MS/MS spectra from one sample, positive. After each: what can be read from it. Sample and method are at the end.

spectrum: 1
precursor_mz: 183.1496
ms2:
  97.0663: 52
  99.0407: 42
  100.0761: 43  # C5H10NO+
  113.9630: 45
  116.9835: 43
  121.0979: 48
  139.0720: 60
  141.9611: 114
  147.0848: 63
  155.0294: 81
  155.0366: 51
  155.0447: 53
  156.1388: 999  # C9H18NO+
  157.1433: 200
  159.9672: 84
  162.0708: 45
  167.0768: 43
  183.1500: 878  # precursor
Call: Tentative composition C10H19N2O+. Eluted at 3.3 min.

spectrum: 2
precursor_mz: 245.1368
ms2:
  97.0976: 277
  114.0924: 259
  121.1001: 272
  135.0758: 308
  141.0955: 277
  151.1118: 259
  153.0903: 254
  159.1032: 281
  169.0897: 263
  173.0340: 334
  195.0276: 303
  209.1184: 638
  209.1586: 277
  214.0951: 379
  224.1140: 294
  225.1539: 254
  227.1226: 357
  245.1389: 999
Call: Ion formula C12H21O5+; adduct and structure open. A better scan would help confirm this. Much of the strong signal is not assigned to this ion. Eluted at 3.3 min.

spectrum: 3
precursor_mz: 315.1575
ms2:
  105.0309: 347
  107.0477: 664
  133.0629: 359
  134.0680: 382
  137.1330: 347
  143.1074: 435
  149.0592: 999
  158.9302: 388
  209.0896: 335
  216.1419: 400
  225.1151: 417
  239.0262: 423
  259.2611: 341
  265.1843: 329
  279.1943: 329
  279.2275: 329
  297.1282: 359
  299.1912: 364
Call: Tentative composition C19H23O4+. A better scan would help confirm this. Much of the strong signal is not assigned to this ion. Eluted at 3.3 min.

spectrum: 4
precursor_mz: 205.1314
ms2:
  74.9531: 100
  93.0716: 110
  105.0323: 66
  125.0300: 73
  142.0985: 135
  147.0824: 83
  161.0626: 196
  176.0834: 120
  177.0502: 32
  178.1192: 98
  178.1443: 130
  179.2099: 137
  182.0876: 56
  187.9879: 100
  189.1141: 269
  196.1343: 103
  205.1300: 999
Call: Tentative composition C10H18N2NaO+. A better scan would help confirm this. Eluted at 3.3 min.

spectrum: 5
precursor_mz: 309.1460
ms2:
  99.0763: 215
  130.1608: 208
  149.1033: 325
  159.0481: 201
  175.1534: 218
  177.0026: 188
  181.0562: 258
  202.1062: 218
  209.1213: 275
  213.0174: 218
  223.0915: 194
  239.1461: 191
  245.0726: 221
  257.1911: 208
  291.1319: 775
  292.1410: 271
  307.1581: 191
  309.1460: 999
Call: Tentative composition C15H21N2O5+. A better scan would help confirm this. Much of the strong signal is not assigned to this ion. Eluted at 3.3 min.

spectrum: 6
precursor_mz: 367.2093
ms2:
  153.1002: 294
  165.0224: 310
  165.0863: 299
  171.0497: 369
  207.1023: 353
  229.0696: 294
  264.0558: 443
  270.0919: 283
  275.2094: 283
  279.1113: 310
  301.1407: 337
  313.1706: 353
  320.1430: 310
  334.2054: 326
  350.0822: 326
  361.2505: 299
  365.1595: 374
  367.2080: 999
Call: Tentative composition C18H32NaO6+. A better scan would help confirm this. Much of the strong signal is not assigned to this ion. Eluted at 3.3 min.

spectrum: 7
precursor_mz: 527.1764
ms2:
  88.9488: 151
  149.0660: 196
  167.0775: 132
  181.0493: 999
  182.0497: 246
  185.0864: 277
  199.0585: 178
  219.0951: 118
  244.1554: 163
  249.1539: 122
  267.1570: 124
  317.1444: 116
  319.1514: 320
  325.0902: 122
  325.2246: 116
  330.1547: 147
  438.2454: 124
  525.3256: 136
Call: Ion formula C24H31O13+; adduct and structure open. A better scan would help confirm this. Eluted at 3.3 min.

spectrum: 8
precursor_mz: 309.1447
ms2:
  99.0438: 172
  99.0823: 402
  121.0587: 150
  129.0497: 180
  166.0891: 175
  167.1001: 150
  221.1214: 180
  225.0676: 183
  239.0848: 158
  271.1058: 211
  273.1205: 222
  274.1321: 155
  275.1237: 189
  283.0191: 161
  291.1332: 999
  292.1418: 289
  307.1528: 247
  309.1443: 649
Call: Tentative composition C15H21N2O5+. A better scan would help confirm this. Eluted at 3.3 min.

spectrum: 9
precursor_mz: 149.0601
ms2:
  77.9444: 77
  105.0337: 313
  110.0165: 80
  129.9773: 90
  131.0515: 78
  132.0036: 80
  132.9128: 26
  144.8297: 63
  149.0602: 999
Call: Tentative composition C9H9O2+. May be an in-source fragment. Eluted at 3.4 min.

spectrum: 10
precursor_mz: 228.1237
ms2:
  95.0849: 60  # C7H11+
  105.0345: 138  # C7H5O+
  106.0330: 50
  107.0878: 49
  110.0644: 53
  123.0445: 110  # C7H7O2+
  148.9836: 47
  149.0597: 999  # C9H9O2+
  150.0611: 139
  150.8945: 48
  161.0652: 64
  171.1018: 52  # C9H15O3+
  187.9526: 44
  197.2522: 43
  209.1013: 53
  211.0966: 272  # C11H15O4+
  211.1375: 66
  212.1008: 94
Call: [M+NH4]+ of C11H14O4; best candidate, uncertain: 2-(2-Hydroxyethoxy)ethyl benzoate, O=C(OCCOCCO)c1ccccc1. A better scan would help confirm this. Eluted at 3.4 min.
Ranked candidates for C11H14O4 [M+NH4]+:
  2-(2-Hydroxyethoxy)ethyl benzoate, O=C(OCCOCCO)c1ccccc1, p=69%
  none of these, p=31%

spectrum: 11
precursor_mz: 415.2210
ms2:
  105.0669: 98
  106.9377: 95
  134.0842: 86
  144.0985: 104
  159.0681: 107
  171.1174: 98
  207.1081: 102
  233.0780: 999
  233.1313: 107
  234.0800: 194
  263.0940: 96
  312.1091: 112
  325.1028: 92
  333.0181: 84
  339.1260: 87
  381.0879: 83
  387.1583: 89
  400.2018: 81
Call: Fragments with one fitting formula: 171.1174 C13H15+. Eluted at 3.4 min.

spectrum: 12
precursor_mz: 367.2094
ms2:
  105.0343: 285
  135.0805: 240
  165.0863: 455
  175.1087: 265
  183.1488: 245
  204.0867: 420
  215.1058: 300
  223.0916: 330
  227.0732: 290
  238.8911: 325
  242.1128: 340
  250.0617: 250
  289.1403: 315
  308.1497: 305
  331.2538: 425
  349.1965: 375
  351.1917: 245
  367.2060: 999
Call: Tentative composition C18H32NaO6+. A better scan would help confirm this. Much of the strong signal is not assigned to this ion. Eluted at 3.4 min.

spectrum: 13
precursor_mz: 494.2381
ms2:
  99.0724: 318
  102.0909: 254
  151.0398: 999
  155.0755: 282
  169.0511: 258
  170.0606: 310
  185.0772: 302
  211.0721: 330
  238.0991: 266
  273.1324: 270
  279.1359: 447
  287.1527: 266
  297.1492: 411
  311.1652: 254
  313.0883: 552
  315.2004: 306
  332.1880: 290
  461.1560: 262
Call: Ion formula C25H36NO9+; adduct and structure open. A better scan would help confirm this. Eluted at 3.4 min.

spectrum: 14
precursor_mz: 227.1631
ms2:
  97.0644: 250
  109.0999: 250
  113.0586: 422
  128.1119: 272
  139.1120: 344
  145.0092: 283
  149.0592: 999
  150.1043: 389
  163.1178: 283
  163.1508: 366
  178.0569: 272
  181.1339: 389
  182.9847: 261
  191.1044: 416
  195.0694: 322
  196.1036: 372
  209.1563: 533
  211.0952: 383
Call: Tentative composition C13H23O3+. A better scan would help confirm this. Much of the strong signal is not assigned to this ion. Eluted at 3.4 min.

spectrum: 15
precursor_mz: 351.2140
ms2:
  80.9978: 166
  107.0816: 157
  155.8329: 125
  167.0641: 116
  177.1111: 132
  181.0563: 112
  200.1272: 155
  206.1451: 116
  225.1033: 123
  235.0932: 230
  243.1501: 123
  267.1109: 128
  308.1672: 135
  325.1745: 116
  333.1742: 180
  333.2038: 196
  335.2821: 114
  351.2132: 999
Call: Tentative composition C20H31O5+. A better scan would help confirm this. Much of the strong signal is not assigned to this ion. Eluted at 3.5 min.

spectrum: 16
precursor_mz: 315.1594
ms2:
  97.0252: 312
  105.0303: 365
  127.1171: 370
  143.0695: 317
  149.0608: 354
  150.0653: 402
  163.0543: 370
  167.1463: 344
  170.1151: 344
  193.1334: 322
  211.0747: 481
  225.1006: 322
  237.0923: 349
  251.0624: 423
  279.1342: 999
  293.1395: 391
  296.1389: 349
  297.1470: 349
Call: Tentative composition C19H23O4+. Much of the strong signal is not assigned to this ion. Eluted at 3.5 min.

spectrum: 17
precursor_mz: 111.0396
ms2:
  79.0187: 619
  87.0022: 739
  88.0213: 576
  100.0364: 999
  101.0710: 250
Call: No annotation. Eluted at 3.5 min.

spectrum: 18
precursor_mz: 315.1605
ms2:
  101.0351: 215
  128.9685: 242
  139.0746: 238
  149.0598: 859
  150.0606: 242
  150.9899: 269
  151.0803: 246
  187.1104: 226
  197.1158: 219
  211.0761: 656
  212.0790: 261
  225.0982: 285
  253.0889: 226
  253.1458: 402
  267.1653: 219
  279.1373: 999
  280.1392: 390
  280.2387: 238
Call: Tentative composition C19H23O4+. Much of the strong signal is not assigned to this ion. Eluted at 3.6 min.

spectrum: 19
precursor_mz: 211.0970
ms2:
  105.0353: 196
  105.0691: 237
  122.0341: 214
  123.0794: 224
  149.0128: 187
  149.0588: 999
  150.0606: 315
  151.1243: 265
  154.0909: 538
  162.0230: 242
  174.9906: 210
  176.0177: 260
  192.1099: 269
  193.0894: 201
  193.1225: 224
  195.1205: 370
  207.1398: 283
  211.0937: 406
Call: Tentative composition C11H15O4+. Much of the strong signal is not assigned to this ion. Eluted at 3.6 min.

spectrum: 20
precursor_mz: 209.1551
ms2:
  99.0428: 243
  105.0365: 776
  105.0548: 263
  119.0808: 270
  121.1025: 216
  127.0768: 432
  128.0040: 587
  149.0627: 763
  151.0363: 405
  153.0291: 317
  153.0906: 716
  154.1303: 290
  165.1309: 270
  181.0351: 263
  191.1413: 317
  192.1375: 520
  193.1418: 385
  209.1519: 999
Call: Tentative composition C13H21O2+. A better scan would help confirm this. Much of the strong signal is not assigned to this ion. Eluted at 3.6 min.

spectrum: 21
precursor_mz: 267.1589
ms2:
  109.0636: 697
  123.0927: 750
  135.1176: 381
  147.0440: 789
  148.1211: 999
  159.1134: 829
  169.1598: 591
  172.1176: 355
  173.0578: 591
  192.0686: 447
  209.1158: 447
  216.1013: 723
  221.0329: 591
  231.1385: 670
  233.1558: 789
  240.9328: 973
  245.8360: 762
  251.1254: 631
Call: Neutral losses: 2 H2O to 231.1385, C5H8O4 to 135.1176. Fragments with one fitting formula: 169.1598 C11H21O+, 135.1176 C10H15+, 123.0927 C7H11N2+. Eluted at 3.6 min.

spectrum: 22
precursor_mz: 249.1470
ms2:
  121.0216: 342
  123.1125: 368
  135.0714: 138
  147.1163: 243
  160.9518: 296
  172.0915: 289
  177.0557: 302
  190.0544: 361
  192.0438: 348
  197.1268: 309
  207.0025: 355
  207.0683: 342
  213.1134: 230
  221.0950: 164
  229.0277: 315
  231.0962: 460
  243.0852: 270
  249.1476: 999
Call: Tentative composition C15H21O3+. A better scan would help confirm this. Much of the strong signal is not assigned to this ion. Eluted at 3.6 min.

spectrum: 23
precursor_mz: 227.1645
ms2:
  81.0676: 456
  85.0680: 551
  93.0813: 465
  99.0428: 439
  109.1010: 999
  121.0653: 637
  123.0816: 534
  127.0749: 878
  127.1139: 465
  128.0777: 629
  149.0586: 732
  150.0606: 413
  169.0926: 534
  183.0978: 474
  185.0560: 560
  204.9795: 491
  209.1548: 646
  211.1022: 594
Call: Tentative composition C13H23O3+. Much of the strong signal is not assigned to this ion. Eluted at 3.6 min.

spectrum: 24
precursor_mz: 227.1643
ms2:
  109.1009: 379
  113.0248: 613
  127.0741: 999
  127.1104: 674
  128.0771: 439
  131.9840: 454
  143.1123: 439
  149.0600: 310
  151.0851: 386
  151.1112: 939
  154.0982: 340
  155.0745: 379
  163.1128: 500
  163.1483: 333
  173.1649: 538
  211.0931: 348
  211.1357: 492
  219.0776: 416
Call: Tentative composition C13H23O3+. Eluted at 3.7 min.

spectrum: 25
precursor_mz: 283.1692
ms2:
  95.0479: 90  # C6H7O+
  107.0496: 999  # C7H7O+
  108.0532: 109
  121.0648: 99  # C8H9O+
  129.0927: 79
  133.0653: 83  # C9H9O+
  147.0840: 83
  169.0538: 72
  189.1247: 225
  190.1421: 80
  193.0562: 72
  193.1225: 83  # C12H17O2+
  211.0810: 91
  235.1330: 74
  265.0973: 109
  275.2558: 85
  281.1313: 109
  283.1725: 279
Call: Ion C19H23O2+, likely [M+H]+ of C19H22O2; structure open. Eluted at 3.7 min.

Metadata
Source given for the study: Homo sapiens
Acquired on: maXis
Preparation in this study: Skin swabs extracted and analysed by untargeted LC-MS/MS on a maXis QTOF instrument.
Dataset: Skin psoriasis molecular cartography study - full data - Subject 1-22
